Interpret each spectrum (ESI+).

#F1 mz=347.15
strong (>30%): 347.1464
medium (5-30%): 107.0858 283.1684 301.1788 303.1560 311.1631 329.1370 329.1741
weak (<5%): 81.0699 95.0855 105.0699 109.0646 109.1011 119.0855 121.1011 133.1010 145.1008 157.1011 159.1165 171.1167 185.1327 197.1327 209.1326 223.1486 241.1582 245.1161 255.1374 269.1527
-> Small ions: 171.1167 C13H15+, 159.1165 C12H15+, 157.1011 C12H13+, 145.1008 C11H13+, 133.1010 C10H13+, 121.1011 C9H13+, 119.0855 C9H11+, 109.1011 C8H13+, 107.0858 C8H11+, 105.0699 C8H9+, 95.0855 C7H11+, 81.0699 C6H9+. No confident formula. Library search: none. It comes off at 6.7 min.

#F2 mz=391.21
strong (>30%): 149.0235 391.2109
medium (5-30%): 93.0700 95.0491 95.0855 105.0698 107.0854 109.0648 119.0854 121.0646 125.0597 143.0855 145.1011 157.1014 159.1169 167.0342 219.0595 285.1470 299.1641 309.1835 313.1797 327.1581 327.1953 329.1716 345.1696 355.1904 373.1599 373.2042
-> Small ions: 159.1169 C12H15+, 157.1014 C12H13+, 145.1011 C11H13+, 143.0855 C11H11+, 125.0597 C7H9O2+, 119.0854 C9H11+, 109.0648 C7H9O+, 107.0854 C8H11+, 105.0698 C8H9+, 95.0855 C7H11+, 93.0700 C7H9+. No confident formula. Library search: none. It comes off at 6.7 min.

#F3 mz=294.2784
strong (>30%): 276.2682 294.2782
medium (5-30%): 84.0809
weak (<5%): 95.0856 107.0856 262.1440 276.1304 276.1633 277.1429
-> Small ions: 84.0809 C5H10N+. No confident formula. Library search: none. It comes off at 6.7 min.

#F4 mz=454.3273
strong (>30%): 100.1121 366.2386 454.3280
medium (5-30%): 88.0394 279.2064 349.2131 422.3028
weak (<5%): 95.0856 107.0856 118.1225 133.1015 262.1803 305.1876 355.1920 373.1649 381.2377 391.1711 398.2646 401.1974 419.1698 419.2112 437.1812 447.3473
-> Small ions: 100.1121 C6H14N+, 95.0856 C7H11+, 88.0394 C3H6NO2+. No confident formula. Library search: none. It comes off at 6.7 min.

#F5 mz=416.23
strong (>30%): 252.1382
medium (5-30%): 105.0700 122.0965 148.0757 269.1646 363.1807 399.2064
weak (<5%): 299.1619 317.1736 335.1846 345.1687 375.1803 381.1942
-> Small ions: 122.0965 C8H12N+, 105.0700 C8H9+. No confident formula. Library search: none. It comes off at 6.8 min.

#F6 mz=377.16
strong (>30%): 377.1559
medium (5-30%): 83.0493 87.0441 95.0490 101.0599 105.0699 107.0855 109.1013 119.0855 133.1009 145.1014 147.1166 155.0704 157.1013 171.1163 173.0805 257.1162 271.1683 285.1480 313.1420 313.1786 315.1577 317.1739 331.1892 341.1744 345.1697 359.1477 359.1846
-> Small ions: 171.1163 C13H15+, 157.1013 C12H13+, 155.0704 C8H11O3+, 147.1166 C11H15+, 145.1014 C11H13+, 133.1009 C10H13+, 119.0855 C9H11+, 109.1013 C8H13+, 107.0855 C8H11+, 105.0699 C8H9+, 101.0599 C5H9O2+, 87.0441 C4H7O2+, 83.0493 C5H7O+. No confident formula. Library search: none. It comes off at 7.0 min.

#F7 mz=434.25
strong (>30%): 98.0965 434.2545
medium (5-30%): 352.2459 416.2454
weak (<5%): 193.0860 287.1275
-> Small ions: 98.0965 C6H12N+. No confident formula. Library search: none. It comes off at 7.0 min.

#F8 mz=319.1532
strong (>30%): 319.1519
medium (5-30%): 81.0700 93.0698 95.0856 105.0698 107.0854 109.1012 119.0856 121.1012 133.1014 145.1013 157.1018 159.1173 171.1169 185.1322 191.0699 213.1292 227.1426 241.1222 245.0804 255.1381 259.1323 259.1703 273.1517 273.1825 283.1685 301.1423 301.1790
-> Small ions: 171.1169 C13H15+, 159.1173 C12H15+, 157.1018 C12H13+, 145.1013 C11H13+, 133.1014 C10H13+, 121.1012 C9H13+, 119.0856 C9H11+, 109.1012 C8H13+, 107.0854 C8H11+, 105.0698 C8H9+, 95.0856 C7H11+, 93.0698 C7H9+, 81.0700 C6H9+. No confident formula. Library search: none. It comes off at 7.0 min.

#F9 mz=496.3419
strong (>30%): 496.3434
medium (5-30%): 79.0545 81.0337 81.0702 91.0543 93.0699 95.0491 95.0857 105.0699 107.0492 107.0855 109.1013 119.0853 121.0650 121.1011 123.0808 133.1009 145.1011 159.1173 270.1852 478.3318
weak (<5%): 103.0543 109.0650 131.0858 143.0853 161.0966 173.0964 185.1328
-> Small ions: 159.1173 C12H15+, 145.1011 C11H13+, 143.0853 C11H11+, 133.1009 C10H13+, 131.0858 C10H11+, 123.0808 C8H11O+, 121.1011 C9H13+, 121.0650 C8H9O+, 119.0853 C9H11+, 109.1013 C8H13+, 109.0650 C7H9O+, 107.0855 C8H11+, 107.0492 C7H7O+, 105.0699 C8H9+, 103.0543 C8H7+, 95.0857 C7H11+, 95.0491 C6H7O+, 93.0699 C7H9+, 91.0543 C7H7+, 81.0702 C6H9+, 81.0337 C5H5O+, 79.0545 C6H7+. No confident formula. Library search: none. It comes off at 7.2 min.

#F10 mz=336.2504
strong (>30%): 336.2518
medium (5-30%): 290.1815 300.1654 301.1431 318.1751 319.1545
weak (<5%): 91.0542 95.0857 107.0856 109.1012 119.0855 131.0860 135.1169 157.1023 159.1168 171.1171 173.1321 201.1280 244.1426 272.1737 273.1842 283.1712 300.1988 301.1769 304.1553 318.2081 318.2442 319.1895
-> Small ions: 135.1169 C10H15+, 131.0860 C10H11+, 119.0855 C9H11+, 109.1012 C8H13+, 107.0856 C8H11+, 95.0857 C7H11+, 91.0542 C7H7+. No confident formula. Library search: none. It comes off at 7.2 min.

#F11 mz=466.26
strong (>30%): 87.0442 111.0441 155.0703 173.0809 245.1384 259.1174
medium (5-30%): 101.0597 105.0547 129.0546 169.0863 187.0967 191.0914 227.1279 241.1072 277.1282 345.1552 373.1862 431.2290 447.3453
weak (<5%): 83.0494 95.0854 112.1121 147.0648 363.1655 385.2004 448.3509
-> Small ions: 155.0703 C8H11O3+, 129.0546 C6H9O3+, 111.0441 C6H7O2+, 105.0547 C4H9O3+, 101.0597 C5H9O2+, 87.0442 C4H7O2+. No confident formula. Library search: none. It comes off at 7.3 min.

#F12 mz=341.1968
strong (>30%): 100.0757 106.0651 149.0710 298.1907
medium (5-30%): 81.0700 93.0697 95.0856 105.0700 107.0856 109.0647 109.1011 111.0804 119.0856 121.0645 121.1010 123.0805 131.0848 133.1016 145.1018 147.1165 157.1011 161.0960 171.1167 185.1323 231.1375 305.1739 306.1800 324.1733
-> Small ions: 171.1167 C13H15+, 157.1011 C12H13+, 147.1165 C11H15+, 145.1018 C11H13+, 133.1016 C10H13+, 131.0848 C10H11+, 123.0805 C8H11O+, 121.1010 C9H13+, 119.0856 C9H11+, 111.0804 C7H11O+, 109.1011 C8H13+, 107.0856 C8H11+, 106.0651 C7H8N+, 105.0700 C8H9+, 100.0757 C5H10NO+, 95.0856 C7H11+, 93.0697 C7H9+, 81.0700 C6H9+. No confident formula. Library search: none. It comes off at 7.3 min.

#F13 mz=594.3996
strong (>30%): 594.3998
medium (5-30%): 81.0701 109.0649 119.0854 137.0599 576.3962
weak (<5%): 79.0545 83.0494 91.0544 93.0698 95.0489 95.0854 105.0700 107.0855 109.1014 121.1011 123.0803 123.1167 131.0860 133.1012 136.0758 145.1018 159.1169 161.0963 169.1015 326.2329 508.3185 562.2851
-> Small ions: 169.1015 C13H13+, 159.1169 C12H15+, 145.1018 C11H13+, 136.0758 C8H10NO+, 133.1012 C10H13+, 131.0860 C10H11+, 123.1167 C9H15+, 121.1011 C9H13+, 119.0854 C9H11+, 109.1014 C8H13+, 109.0649 C7H9O+, 107.0855 C8H11+, 105.0700 C8H9+, 95.0854 C7H11+, 93.0698 C7H9+, 91.0544 C7H7+, 83.0494 C5H7O+, 81.0701 C6H9+, 79.0545 C6H7+. No confident formula. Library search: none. It comes off at 7.4 min.

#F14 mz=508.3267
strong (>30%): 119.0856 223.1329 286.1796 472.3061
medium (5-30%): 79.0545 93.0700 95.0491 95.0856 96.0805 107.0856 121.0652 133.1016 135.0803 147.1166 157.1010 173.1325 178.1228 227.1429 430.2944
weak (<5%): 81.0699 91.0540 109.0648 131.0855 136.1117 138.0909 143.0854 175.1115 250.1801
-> Small ions: 173.1325 C13H17+, 157.1010 C12H13+, 147.1166 C11H15+, 133.1016 C10H13+, 121.0652 C8H9O+, 119.0856 C9H11+, 107.0856 C8H11+, 96.0805 C6H10N+, 95.0856 C7H11+, 95.0491 C6H7O+, 93.0700 C7H9+, 79.0545 C6H7+. No confident formula. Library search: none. It comes off at 7.5 min.

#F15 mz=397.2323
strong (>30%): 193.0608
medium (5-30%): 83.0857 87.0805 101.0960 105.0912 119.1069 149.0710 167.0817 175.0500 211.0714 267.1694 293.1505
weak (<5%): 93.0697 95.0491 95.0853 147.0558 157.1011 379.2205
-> Small ions: 167.0817 C8H11N2O2+, 119.1069 C6H15O2+, 105.0912 C5H13O2+, 101.0960 C6H13O+, 87.0805 C5H11O+, 83.0857 C6H11+. No confident formula. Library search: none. It comes off at 7.7 min.

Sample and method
Source given for the study: environmental samples
Acquired on: Q Exactive
Sample metadata: extract: PPL solid phase extraction; material: coral reef seawater dissolved organic matter; setting: coral reef
Title: Coral Reef DOM - HRAMP
MassIVE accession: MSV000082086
